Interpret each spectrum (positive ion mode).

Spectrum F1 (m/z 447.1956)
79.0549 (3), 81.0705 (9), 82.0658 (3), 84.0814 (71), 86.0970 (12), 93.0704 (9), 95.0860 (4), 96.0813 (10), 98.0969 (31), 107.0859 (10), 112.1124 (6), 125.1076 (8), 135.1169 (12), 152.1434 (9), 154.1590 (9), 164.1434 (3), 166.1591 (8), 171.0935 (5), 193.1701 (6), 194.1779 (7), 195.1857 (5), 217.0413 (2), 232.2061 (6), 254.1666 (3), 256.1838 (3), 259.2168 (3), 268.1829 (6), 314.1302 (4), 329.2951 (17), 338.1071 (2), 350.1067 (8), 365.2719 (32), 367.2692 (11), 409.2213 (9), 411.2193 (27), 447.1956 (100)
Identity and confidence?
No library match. No confident formula. Losses from the precursor: HCl to 411.2193. Fragments with one fitting formula: 166.1591 C11H20N+, 154.1590 C10H20N+, 152.1434 C10H18N+, 135.1169 C10H15+, 125.1076 C7H13N2+, 112.1124 C7H14N+, 107.0859 C8H11+, 98.0969 C6H12N+, 96.0813 C6H10N+, 95.0860 C7H11+, 93.0704 C7H9+, 86.0970 C5H12N+, 84.0814 C5H10N+, 81.0705 C6H9+. RT 9.9 min.

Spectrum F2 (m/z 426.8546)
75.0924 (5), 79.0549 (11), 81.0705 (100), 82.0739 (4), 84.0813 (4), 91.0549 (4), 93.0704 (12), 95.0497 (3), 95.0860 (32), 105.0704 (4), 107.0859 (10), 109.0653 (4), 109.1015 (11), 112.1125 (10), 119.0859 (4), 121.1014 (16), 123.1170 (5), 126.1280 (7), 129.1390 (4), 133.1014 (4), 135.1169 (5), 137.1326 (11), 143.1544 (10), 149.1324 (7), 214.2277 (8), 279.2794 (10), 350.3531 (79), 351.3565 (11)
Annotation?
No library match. No confident formula. Fragments with one fitting formula: 143.1544 C8H19N2+, 137.1326 C10H17+, 135.1169 C10H15+, 126.1280 C8H16N+, 112.1125 C7H14N+, 109.1015 C8H13+, 107.0859 C8H11+, 95.0860 C7H11+, 93.0704 C7H9+, 81.0705 C6H9+, 79.0549 C6H7+. RT 9.9 min.

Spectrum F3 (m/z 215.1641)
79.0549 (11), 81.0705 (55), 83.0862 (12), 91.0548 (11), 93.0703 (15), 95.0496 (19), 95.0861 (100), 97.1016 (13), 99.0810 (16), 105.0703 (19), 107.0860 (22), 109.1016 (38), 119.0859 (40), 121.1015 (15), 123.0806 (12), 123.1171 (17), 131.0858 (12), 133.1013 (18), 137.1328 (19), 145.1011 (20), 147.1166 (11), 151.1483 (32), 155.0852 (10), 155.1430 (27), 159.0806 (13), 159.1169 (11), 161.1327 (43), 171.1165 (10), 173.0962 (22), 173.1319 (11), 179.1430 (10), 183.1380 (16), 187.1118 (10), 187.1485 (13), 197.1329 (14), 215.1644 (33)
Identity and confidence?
The ion is C12H23O3+. This scan alone may not settle the call. Estimated probability 0.98. RT 10.0 min.
Annotated peaks: m/z 79.0549 C6H7+; m/z 81.0705 C6H9+; m/z 83.0862 C6H11+; m/z 91.0548 C7H7+; m/z 93.0703 C7H9+; m/z 95.0496 C6H7O+; m/z 95.0861 C7H11+; m/z 97.1016 C7H13+; m/z 99.0810 C6H11O+; m/z 105.0703 C8H9+; m/z 107.0860 C8H11+; m/z 109.1016 C8H13+; m/z 119.0859 C9H11+ (loss of C3H12O3); m/z 123.1171 C9H15+ (loss of C3H8O3); m/z 131.0858 C10H11+ (loss of C2H12O3); m/z 137.1328 C10H17+ (loss of C2H6O3); m/z 145.1011 C11H13+ (loss of CH10O3); m/z 147.1166 C11H15+ (loss of CH8O3); m/z 151.1483 C11H19+ (loss of CH2O2 + H2O); m/z 155.1430 C10H19O+ (loss of C2H4O2); m/z 161.1327 C12H17+ (loss of 3 H2O); m/z 179.1430 C12H19O+ (loss of 2 H2O); m/z 183.1380 C11H19O2+ (loss of CH4O); m/z 215.1644 C12H23O3+ (precursor)

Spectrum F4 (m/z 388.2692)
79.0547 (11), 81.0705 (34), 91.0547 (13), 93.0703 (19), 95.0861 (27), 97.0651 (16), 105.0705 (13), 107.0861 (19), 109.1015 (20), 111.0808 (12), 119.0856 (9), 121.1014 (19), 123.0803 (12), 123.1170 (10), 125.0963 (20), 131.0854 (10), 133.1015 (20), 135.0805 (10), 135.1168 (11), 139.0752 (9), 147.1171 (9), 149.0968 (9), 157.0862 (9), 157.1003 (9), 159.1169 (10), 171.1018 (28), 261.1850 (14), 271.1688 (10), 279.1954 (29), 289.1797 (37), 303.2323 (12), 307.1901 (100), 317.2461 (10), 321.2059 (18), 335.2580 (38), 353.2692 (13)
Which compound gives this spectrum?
Ion C20H38NO6+, likely [M+NH4]+ of C20H34O6; structure open. Estimated probability 0.90. RT 10.0 min.
Annotated peaks: m/z 79.0547 C6H7+; m/z 81.0705 C6H9+; m/z 91.0547 C7H7+; m/z 93.0703 C7H9+; m/z 95.0861 C7H11+; m/z 97.0651 C6H9O+; m/z 105.0705 C8H9+; m/z 107.0861 C8H11+; m/z 109.1015 C8H13+; m/z 111.0808 C7H11O+; m/z 119.0856 C9H11+; m/z 123.0803 C8H11O+; m/z 123.1170 C9H15+; m/z 125.0963 C8H13O+; m/z 131.0854 C10H11+; m/z 135.0805 C9H11O+; m/z 135.1168 C10H15+; m/z 139.0752 C8H11O2+; m/z 147.1171 C11H15+; m/z 149.0968 C10H13O+; m/z 157.0862 C8H13O3+; m/z 159.1169 C12H15+; m/z 171.1018 C9H15O3+; m/z 261.1850 C17H25O2+; m/z 279.1954 C17H27O3+; m/z 289.1797 C18H25O3+ (loss of C2H13NO3)

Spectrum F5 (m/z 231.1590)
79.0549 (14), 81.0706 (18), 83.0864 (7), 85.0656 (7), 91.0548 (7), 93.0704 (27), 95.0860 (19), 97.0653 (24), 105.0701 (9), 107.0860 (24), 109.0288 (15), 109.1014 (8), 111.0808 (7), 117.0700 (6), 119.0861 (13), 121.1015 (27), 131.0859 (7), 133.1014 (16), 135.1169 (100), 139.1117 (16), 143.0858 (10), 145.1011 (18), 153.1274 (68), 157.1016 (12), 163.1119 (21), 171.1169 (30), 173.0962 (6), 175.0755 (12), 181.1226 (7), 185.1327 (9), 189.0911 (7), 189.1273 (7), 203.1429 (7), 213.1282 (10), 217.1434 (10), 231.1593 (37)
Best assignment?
Tentatively 11-methoxy-11-oxoundecanoic acid, COC(=O)CCCCCCCCCC(=O)O or a related isomer (C12H22O4, [M+H]+). Estimated probability 0.51. RT 10.2 min.
Ranked candidates for C12H22O4 [M+H]+: 11-methoxy-11-oxoundecanoic acid, COC(=O)CCCCCCCCCC(=O)O 0.22; Dodecanedioic acid, O=C(O)CCCCCCCCCCC(=O)O 0.13; other 0.65
Annotated peaks: m/z 79.0549 C6H7+; m/z 81.0706 C6H9+; m/z 83.0864 C6H11+; m/z 85.0656 C5H9O+; m/z 91.0548 C7H7+; m/z 93.0704 C7H9+; m/z 95.0860 C7H11+; m/z 97.0653 C6H9O+; m/z 105.0701 C8H9+; m/z 107.0860 C8H11+; m/z 109.0288 C6H5O2+; m/z 109.1014 C8H13+; m/z 111.0808 C7H11O+; m/z 117.0700 C9H9+; m/z 119.0861 C9H11+; m/z 131.0859 C10H11+; m/z 135.1169 C10H15+ (loss of C2H8O4); m/z 139.1117 C9H15O+ (loss of C3H8O3); m/z 143.0858 C11H11+ (loss of CH12O4); m/z 145.1011 C11H13+ (loss of CH10O4); m/z 153.1274 C10H17O+ (loss of C2H6O3); m/z 163.1119 C11H15O+ (loss of CH8O3); m/z 181.1226 C11H17O2+ (loss of CH6O2); m/z 217.1434 C11H21O4+ (loss of CH2); m/z 231.1593 C12H23O4+ (precursor)

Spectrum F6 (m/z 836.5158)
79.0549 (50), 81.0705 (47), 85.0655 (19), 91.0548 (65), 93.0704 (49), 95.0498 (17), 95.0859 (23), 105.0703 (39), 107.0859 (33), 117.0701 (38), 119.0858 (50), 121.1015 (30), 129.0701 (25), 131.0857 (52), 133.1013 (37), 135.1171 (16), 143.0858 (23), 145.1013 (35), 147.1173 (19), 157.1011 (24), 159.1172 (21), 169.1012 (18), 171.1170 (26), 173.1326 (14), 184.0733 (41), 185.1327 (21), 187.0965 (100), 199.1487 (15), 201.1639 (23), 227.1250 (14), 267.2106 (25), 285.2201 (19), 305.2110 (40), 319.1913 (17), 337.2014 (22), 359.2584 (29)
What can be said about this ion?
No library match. No confident formula. Fragments with one fitting formula: 173.1326 C13H17+, 171.1170 C13H15+, 169.1012 C13H13+, 159.1172 C12H15+, 147.1173 C11H15+, 145.1013 C11H13+, 143.0858 C11H11+, 135.1171 C10H15+, 131.0857 C10H11+, 129.0701 C10H9+, 119.0858 C9H11+, 117.0701 C9H9+, 107.0859 C8H11+, 105.0703 C8H9+, 95.0859 C7H11+, 95.0498 C6H7O+, 93.0704 C7H9+, 91.0548 C7H7+, 85.0655 C5H9O+, 81.0705 C6H9+. RT 10.4 min.

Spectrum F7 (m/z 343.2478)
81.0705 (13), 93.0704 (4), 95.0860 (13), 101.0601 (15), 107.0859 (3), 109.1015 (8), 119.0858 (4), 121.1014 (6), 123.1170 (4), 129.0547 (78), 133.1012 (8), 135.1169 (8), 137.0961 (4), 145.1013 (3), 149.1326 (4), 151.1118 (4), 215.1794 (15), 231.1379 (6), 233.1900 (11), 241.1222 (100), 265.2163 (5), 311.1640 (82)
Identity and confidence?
Tentative composition C19H35O5+. This ion alone may not settle the call. Much of the strong signal is not assigned to this ion. RT 10.5 min.

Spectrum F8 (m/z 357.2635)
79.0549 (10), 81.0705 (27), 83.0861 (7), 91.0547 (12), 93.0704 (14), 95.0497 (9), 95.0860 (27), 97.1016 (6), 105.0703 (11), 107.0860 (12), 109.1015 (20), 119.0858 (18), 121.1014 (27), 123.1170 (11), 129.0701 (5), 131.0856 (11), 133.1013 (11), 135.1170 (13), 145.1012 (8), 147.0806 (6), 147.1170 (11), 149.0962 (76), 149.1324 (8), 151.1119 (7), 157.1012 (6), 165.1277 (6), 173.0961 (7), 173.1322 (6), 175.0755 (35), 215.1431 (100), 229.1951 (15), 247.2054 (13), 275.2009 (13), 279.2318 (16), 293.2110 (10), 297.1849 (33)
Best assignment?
Tentative composition C20H37O5+. Estimated probability 0.85. RT 10.6 min.
Annotated peaks: m/z 79.0549 C6H7+; m/z 81.0705 C6H9+; m/z 83.0861 C6H11+; m/z 91.0547 C7H7+; m/z 93.0704 C7H9+; m/z 95.0497 C6H7O+; m/z 95.0860 C7H11+; m/z 97.1016 C7H13+; m/z 105.0703 C8H9+; m/z 107.0860 C8H11+; m/z 109.1015 C8H13+; m/z 119.0858 C9H11+; m/z 123.1170 C9H15+; m/z 129.0701 C10H9+; m/z 131.0856 C10H11+; m/z 135.1170 C10H15+; m/z 145.1012 C11H13+; m/z 147.0806 C10H11O+; m/z 147.1170 C11H15+; m/z 149.0962 C10H13O+; m/z 149.1324 C11H17+; m/z 151.1119 C10H15O+; m/z 157.1012 C12H13+; m/z 165.1277 C11H17O+; m/z 173.0961 C12H13O+; m/z 173.1322 C13H17+; m/z 175.0755 C11H11O2+; m/z 229.1951 C17H25+; m/z 247.2054 C17H27O+; m/z 275.2009 C18H27O2+ (loss of C2H10O3); m/z 279.2318 C18H31O2+ (loss of C2H6O3); m/z 293.2110 C18H29O3+ (loss of C2H8O2)

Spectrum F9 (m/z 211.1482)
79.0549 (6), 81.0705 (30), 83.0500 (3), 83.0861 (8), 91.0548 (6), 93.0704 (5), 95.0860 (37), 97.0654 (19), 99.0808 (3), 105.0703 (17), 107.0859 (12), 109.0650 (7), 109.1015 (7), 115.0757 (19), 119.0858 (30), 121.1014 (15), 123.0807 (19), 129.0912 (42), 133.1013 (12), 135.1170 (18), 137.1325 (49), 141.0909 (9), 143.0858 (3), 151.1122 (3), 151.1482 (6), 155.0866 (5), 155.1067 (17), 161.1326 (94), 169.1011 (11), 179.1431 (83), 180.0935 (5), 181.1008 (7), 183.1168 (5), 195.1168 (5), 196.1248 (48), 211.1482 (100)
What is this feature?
Tentative composition C16H19+. Estimated probability 0.65. RT 10.7 min.
Annotated peaks: m/z 79.0549 C6H7+; m/z 81.0705 C6H9+; m/z 83.0861 C6H11+; m/z 91.0548 C7H7+; m/z 93.0704 C7H9+; m/z 95.0860 C7H11+; m/z 105.0703 C8H9+; m/z 107.0859 C8H11+; m/z 109.1015 C8H13+; m/z 119.0858 C9H11+ (loss of C7H8); m/z 135.1170 C10H15+ (loss of C6H4); m/z 155.0866 C12H11+ (loss of C4H8); m/z 161.1326 C12H17+ (loss of C4H2); m/z 169.1011 C13H13+ (loss of C3H6); m/z 181.1008 C14H13+ (loss of C2H6); m/z 183.1168 C14H15+ (loss of C2H4); m/z 195.1168 C15H15+ (loss of CH4); m/z 196.1248 C15H16+•; m/z 211.1482 C16H19+ (precursor)

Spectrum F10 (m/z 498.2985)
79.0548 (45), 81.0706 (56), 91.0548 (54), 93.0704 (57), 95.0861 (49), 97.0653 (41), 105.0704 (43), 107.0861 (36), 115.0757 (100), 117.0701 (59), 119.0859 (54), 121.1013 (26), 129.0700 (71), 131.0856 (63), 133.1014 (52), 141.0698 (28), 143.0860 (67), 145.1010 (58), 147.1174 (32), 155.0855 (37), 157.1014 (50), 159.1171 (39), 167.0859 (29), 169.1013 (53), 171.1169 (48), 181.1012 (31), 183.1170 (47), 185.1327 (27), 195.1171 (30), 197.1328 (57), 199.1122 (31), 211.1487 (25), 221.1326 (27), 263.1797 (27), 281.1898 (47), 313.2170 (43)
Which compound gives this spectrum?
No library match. No confident formula. Fragments with one fitting formula: 171.1169 C13H15+, 169.1013 C13H13+, 159.1171 C12H15+, 157.1014 C12H13+, 147.1174 C11H15+, 143.0860 C11H11+, 131.0856 C10H11+, 129.0700 C10H9+, 119.0859 C9H11+, 117.0701 C9H9+, 115.0757 C6H11O2+, 107.0861 C8H11+, 105.0704 C8H9+, 97.0653 C6H9O+, 95.0861 C7H11+, 93.0704 C7H9+, 91.0548 C7H7+, 81.0706 C6H9+, 79.0548 C6H7+. RT 11.0 min.

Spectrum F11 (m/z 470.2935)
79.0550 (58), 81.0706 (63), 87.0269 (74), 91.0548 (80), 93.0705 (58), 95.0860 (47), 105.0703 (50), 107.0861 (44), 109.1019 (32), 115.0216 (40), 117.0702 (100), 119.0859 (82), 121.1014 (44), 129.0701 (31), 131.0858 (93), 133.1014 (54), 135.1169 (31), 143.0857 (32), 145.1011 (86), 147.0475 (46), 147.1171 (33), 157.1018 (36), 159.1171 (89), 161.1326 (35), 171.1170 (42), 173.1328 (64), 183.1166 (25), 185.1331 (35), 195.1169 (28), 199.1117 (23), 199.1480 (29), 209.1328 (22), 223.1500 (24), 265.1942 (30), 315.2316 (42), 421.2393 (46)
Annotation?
Ion C25H44NO5S+, likely [M+NH4]+ of C25H40O5S; structure open. Estimated probability 0.80. RT 11.0 min.
Annotated peaks: m/z 79.0550 C6H7+; m/z 81.0706 C6H9+; m/z 87.0269 C4H7S+; m/z 91.0548 C7H7+; m/z 93.0705 C7H9+; m/z 95.0860 C7H11+; m/z 105.0703 C8H9+; m/z 107.0861 C8H11+; m/z 109.1019 C8H13+; m/z 115.0216 C5H7OS+; m/z 117.0702 C9H9+; m/z 119.0859 C9H11+; m/z 129.0701 C10H9+; m/z 131.0858 C10H11+; m/z 135.1169 C10H15+; m/z 143.0857 C11H11+; m/z 145.1011 C11H13+; m/z 147.0475 C6H11O2S+; m/z 147.1171 C11H15+; m/z 157.1018 C12H13+; m/z 159.1171 C12H15+; m/z 161.1326 C12H17+; m/z 171.1170 C13H15+; m/z 173.1328 C13H17+; m/z 183.1166 C14H15+; m/z 185.1331 C14H17+; m/z 195.1169 C15H15+; m/z 199.1117 C14H15O+; m/z 199.1480 C15H19+; m/z 209.1328 C16H17+

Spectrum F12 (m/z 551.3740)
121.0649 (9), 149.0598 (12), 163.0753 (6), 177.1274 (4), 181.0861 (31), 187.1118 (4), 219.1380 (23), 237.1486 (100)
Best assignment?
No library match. Tentative formulas, best first: C35H51O5+ (93% of fragment height). Fragments with one fitting formula: 121.0649 C8H9O+. RT 11.0 min.

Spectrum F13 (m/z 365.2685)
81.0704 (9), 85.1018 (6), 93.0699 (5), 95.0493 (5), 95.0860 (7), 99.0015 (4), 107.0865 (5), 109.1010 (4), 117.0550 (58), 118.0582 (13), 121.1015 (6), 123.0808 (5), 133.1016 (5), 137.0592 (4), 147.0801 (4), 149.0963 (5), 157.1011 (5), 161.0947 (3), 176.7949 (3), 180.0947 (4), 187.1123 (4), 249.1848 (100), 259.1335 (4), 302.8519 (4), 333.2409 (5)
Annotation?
Ion C22H37O4+, likely [M+H]+ of C22H36O4; structure open. Estimated probability 0.83. RT 11.1 min.
Annotated peaks: m/z 81.0704 C6H9+; m/z 85.1018 C6H13+; m/z 93.0699 C7H9+; m/z 95.0493 C6H7O+; m/z 95.0860 C7H11+; m/z 107.0865 C8H11+; m/z 109.1010 C8H13+; m/z 117.0550 C5H9O3+; m/z 123.0808 C8H11O+; m/z 137.0592 C8H9O2+; m/z 149.0963 C10H13O+; m/z 157.1011 C12H13+; m/z 187.1123 C13H15O+; m/z 249.1848 C16H25O2+

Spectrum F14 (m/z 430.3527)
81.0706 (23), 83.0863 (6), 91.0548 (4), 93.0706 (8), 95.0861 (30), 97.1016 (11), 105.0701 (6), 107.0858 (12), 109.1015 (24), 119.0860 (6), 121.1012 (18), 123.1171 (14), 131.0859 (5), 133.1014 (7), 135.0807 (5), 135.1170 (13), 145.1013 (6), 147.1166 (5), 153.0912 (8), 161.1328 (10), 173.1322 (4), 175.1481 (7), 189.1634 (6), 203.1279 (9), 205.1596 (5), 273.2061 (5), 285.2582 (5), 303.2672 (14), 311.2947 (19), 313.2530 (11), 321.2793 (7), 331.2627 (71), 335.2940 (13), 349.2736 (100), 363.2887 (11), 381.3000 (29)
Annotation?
Ion C24H48NO5+, likely [M+NH4]+ of C24H44O5; structure open. RT 11.2 min.

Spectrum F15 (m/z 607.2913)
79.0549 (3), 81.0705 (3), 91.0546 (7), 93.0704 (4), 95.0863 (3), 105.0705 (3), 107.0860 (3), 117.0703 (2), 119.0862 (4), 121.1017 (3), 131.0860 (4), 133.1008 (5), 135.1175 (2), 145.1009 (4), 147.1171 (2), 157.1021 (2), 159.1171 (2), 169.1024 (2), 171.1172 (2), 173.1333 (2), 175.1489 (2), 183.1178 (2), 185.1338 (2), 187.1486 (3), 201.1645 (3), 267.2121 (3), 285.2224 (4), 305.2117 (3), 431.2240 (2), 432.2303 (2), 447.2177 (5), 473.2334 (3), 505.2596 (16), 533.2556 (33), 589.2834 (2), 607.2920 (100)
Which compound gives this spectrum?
Ion C36H39N4O5+, likely [M+H]+ of C36H38N4O5; structure open. This scan alone may not settle the call. Estimated probability 0.91. RT 11.4 min.
Ranked candidates for C36H38N4O5 [M+H]+: C=Cc1c(C)c2cc3[nH]c(c(C)c3C=C)c(=O)c3nc(cc4[nH]c(cc1[nH]2)c(C)c4CCC(=O)OC)C(CCC(=O)OC)=C3C 0.07; C=Cc1c(C)c2cc3nc(cc4[nH]c(cc5nc(cc1[nH]2)C1(C)OC51C=C)c(C)c4CCC(=O)OC)C(CCC(=O)OC)=C3C 0.05; C=Cc1c(C)c2cc3nc(cc4[nH]c(cc5nc(cc1[nH]2)C(C)=C5CC)c(C)c4C(=O)CC(=O)OC)C(CCC(=O)OC)=C3C (in silico) 0.03; other 0.85
Annotated peaks: m/z 79.0549 C6H7+; m/z 81.0705 C6H9+; m/z 91.0546 C7H7+; m/z 93.0704 C7H9+; m/z 95.0863 C7H11+; m/z 105.0705 C8H9+; m/z 107.0860 C8H11+; m/z 117.0703 C9H9+; m/z 119.0862 C9H11+; m/z 131.0860 C10H11+; m/z 135.1175 C10H15+; m/z 145.1009 C11H13+; m/z 147.1171 C11H15+; m/z 157.1021 C12H13+; m/z 159.1171 C12H15+; m/z 169.1024 C13H13+; m/z 171.1172 C13H15+; m/z 173.1333 C13H17+; m/z 175.1489 C13H19+; m/z 183.1178 C14H15+; m/z 185.1338 C14H17+; m/z 187.1486 C14H19+; m/z 201.1645 C15H21+; m/z 267.2121 C20H27+; m/z 285.2224 C20H29O+; m/z 305.2117 C19H29O3+; m/z 432.2303 C26H30N3O3+; m/z 447.2177 C28H31O5+; m/z 473.2334 C30H33O5+; m/z 505.2596 C29H35N3O5+•; m/z 533.2556 C33H33N4O3+ (loss of C3H6O2); m/z 589.2834 C36H37N4O4+ (loss of H2O); m/z 607.2920 C36H39N4O5+ (precursor)

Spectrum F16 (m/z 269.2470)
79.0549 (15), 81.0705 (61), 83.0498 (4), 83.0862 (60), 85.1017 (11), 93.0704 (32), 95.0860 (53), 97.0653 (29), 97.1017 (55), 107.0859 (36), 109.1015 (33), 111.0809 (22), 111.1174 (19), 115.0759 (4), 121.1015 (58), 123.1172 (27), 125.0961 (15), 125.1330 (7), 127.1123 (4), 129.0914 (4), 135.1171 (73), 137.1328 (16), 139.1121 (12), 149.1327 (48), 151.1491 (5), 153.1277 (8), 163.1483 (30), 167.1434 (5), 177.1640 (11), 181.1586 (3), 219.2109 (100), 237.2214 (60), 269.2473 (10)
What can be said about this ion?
The ion is C17H33O2+. Estimated probability 1.00. RT 11.6 min.
Annotated peaks: m/z 79.0549 C6H7+; m/z 81.0705 C6H9+; m/z 83.0498 C5H7O+; m/z 83.0862 C6H11+; m/z 85.1017 C6H13+; m/z 93.0704 C7H9+; m/z 95.0860 C7H11+; m/z 97.0653 C6H9O+; m/z 97.1017 C7H13+; m/z 107.0859 C8H11+; m/z 109.1015 C8H13+; m/z 111.0809 C7H11O+; m/z 111.1174 C8H15+; m/z 115.0759 C6H11O2+; m/z 123.1172 C9H15+; m/z 125.0961 C8H13O+; m/z 125.1330 C9H17+; m/z 129.0914 C7H13O2+; m/z 135.1171 C10H15+; m/z 137.1328 C10H17+; m/z 139.1121 C9H15O+; m/z 151.1491 C11H19+; m/z 153.1277 C10H17O+; m/z 167.1434 C11H19O+; m/z 219.2109 C16H27+ (loss of CH6O2); m/z 237.2214 C16H29O+ (loss of CH4O); m/z 269.2473 C17H33O2+ (precursor)

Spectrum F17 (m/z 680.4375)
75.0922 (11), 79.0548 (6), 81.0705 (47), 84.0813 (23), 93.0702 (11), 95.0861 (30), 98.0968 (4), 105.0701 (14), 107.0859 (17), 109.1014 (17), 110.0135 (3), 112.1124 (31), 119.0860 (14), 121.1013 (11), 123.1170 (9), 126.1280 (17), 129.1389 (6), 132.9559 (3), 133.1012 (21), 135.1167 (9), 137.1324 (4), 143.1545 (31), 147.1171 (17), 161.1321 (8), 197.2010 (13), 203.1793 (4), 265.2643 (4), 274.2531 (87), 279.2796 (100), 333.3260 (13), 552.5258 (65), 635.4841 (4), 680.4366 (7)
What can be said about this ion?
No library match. No confident formula. Fragments with one fitting formula: 147.1171 C11H15+, 143.1545 C8H19N2+, 129.1389 C7H17N2+, 126.1280 C8H16N+, 123.1170 C9H15+, 119.0860 C9H11+, 112.1124 C7H14N+, 109.1014 C8H13+, 107.0859 C8H11+, 105.0701 C8H9+, 95.0861 C7H11+, 93.0702 C7H9+, 84.0813 C5H10N+, 81.0705 C6H9+, 79.0548 C6H7+, 75.0922 C3H11N2+. RT 13.1 min.

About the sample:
Source given for the study: environmental samples
MS platform: Q Exactive
Preparation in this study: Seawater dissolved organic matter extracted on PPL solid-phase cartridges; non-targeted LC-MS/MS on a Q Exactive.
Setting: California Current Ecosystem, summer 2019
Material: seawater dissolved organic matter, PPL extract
Extract: PPL solid-phase extraction
Dataset: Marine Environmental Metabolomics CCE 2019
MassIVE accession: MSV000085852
